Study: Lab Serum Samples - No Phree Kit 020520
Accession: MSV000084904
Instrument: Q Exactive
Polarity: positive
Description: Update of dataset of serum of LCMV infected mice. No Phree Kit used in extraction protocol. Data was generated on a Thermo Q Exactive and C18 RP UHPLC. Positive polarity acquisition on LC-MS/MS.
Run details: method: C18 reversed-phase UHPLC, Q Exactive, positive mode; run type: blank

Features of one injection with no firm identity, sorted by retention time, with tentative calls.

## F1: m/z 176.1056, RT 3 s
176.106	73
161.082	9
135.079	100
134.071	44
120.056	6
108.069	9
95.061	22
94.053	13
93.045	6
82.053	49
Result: Small ions: 134.071 C7H8N3+, 120.056 C6H6N3+. No confident formula. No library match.

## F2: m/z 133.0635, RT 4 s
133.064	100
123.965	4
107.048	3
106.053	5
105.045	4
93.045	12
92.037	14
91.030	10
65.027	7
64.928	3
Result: Precursor loses HCN to 106.053. Small ions: 105.045 C6H5N2+, 93.045 C5H5N2+, 91.030 C5H3N2+. No confident formula. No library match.

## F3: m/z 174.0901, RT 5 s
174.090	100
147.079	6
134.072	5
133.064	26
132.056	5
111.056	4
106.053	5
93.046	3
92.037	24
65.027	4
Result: Precursor loses HCN to 147.079. Small ions: 134.072 C7H8N3+, 132.056 C7H6N3+. No confident formula. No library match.

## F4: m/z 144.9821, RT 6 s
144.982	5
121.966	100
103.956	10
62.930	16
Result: Reads as inorganic or metal-containing ion.

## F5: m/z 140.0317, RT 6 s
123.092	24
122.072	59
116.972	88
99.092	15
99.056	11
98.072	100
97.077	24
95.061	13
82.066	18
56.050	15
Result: No confident formula. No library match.

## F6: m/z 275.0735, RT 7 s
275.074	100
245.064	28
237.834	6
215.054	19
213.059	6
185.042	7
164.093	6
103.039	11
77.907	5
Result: Best ion formula, uncertain: C9H16NaO8+.
Ranked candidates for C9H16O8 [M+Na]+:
  0.14 acetyloxymethoxymethoxymethoxymethoxymethyl acetate, CC(=O)OCOCOCOCOCOC(C)=O
  0.86 none of these
Fragment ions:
  275.074 C9H16NaO8+ (precursor)
  245.064 C8H14NaO7+ (CH2O lost)
  215.054 C7H12NaO6+ (C2H4O2 lost)
  185.042 C6H10NaO5+ (C3H6O3 lost)
  103.039 C4H7O3+

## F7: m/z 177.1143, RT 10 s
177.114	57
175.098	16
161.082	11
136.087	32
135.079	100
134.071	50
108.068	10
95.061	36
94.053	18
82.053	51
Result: Small ions: 161.082 C8H9N4+, 134.071 C7H8N3+, 95.061 C5H7N2+. No confident formula. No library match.

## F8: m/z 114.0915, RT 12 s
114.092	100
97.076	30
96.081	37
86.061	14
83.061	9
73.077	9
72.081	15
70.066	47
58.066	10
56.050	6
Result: Likely formula C6H11NO ([M+H]+, ion C6H12NO+).
Ranked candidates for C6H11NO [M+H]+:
  0.39 Caprolactam, OC1=NCCCCC1
  0.04 3-iminohexan-2-one, CCCC(=N)C(C)=O
  0.57 none of these
Fragment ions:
  114.092 C6H12NO+ (precursor)
  96.081 C6H10N+ (H2O lost)
  86.061 C4H8NO+ (C2H4 lost)
  72.081 C4H10N+ (C2H2O lost)
  70.066 C4H8N+ (C2H4O lost)
  58.066 C3H8N+ (C3H4O lost)
  56.050 C3H6N+ (C3H6O lost)

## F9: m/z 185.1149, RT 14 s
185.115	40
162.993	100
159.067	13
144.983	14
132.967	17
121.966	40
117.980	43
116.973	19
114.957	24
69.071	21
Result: No confident formula. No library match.

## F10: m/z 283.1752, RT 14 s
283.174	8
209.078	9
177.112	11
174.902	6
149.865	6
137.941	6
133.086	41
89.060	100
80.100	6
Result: [M+H]+ of C12H26O7, probably Hexaethylene glycol, OCCOCCOCCOCCOCCOCCO.
Ranked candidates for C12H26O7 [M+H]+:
  0.81 Hexaethylene glycol, OCCOCCOCCOCCOCCOCCO
  0.19 none of these
Fragment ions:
  283.174 C12H27O7+ (precursor)
  177.112 C8H17O4+
  133.086 C6H13O3+
  89.060 C4H9O2+

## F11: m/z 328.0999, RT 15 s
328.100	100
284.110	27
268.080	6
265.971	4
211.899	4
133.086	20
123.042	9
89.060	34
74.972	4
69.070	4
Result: Precursor loses CO2 to 284.110, C2H4O2 to 268.080. Small ions: 133.086 C6H13O3+, 89.060 C4H9O2+, 69.070 C5H9+. Tentative formulas, best first: C12H19NNaO8+, score 0.30. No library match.

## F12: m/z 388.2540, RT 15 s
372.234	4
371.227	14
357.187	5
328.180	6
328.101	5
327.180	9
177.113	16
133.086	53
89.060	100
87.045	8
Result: [M+NH4]+ of C16H34O9, probably Octaethylene glycol, OCCOCCOCCOCCOCCOCCOCCOCCO.
Ranked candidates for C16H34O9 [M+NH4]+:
  0.88 Octaethylene glycol, OCCOCCOCCOCCOCCOCCOCCOCCO
  0.12 none of these
Fragment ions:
  177.113 C8H17O4+
  133.086 C6H13O3+
  89.060 C4H9O2+
  87.045 C4H7O2+

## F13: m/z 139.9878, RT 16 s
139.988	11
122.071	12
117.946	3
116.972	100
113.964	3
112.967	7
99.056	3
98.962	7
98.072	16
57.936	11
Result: Probably not a sample metabolite as such: nickel adduct ion, NiC4H6N2+.

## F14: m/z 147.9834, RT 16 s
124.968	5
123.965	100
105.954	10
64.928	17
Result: Reads as inorganic or metal-containing ion.

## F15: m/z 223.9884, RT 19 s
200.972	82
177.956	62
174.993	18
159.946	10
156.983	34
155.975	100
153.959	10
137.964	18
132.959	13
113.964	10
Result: Reads as inorganic or metal-containing ion.

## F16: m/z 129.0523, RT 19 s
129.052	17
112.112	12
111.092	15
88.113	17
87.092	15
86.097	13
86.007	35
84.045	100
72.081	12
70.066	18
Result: Small ions: 84.045 C4H6NO+. No confident formula. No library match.

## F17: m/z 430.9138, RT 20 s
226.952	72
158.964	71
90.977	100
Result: Probably not a sample metabolite as such: salt cluster ion, C6H6O12Na7+.

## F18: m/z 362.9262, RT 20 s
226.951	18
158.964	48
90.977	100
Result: Reads as inorganic or metal-containing ion.

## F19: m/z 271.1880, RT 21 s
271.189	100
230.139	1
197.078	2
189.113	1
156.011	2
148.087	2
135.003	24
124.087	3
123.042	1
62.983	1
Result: Small ions: 148.087 C8H10N3+, 124.087 C6H10N3+. No confident formula. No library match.

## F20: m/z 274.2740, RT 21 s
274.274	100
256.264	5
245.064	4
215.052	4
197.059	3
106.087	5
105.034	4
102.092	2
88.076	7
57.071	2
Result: Tentatively Lauryldiethanolamine, CCCCCCCCCCCCN(CCO)CCO or a related isomer (C16H35NO2, [M+H]+).

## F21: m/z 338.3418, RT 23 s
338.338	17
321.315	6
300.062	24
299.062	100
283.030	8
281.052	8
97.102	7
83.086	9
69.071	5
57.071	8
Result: The ion is C22H44NO+. Some main peaks are unassigned, so the spectrum may be mixed.

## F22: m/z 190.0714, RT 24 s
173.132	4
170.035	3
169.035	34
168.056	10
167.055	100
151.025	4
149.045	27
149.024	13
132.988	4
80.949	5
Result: Reads as siloxane background ion.

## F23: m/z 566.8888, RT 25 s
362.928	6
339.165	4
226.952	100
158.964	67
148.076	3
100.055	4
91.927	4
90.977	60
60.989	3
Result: Reads as inorganic or metal-containing ion.

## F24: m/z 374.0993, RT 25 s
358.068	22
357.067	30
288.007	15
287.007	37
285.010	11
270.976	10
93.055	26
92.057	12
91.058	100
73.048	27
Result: Tentative formulas, best first: C15H18F2N3O4S+, score 0.60; C18H20N3O2S2+, score 0.17. The first would be C15H17F2N3O4S as [M+H]+. Under C15H18F2N3O4S+: fragments: 358.068 C14H14F2N3O4S+, 93.055 C3H9O3+, 91.058 C4H11S+. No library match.

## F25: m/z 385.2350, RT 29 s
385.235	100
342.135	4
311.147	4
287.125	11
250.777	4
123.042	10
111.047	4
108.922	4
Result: The ion is C22H34NaO4+.

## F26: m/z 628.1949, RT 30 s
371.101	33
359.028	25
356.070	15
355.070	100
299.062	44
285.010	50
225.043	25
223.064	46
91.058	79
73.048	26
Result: Reads as siloxane background ion.

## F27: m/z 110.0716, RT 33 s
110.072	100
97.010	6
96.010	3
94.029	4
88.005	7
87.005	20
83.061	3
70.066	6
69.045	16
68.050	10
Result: Best ion formula, uncertain: C5H8N3+. Possibly formed in the source.

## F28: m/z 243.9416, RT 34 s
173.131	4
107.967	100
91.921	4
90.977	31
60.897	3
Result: Reads as inorganic or metal-containing ion.

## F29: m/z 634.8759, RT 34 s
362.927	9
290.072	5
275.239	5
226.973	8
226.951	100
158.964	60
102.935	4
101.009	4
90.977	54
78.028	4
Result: Reads as inorganic or metal-containing ion.

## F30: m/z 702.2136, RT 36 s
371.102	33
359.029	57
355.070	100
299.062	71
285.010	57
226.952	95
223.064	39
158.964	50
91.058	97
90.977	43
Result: Reads as siloxane background ion.
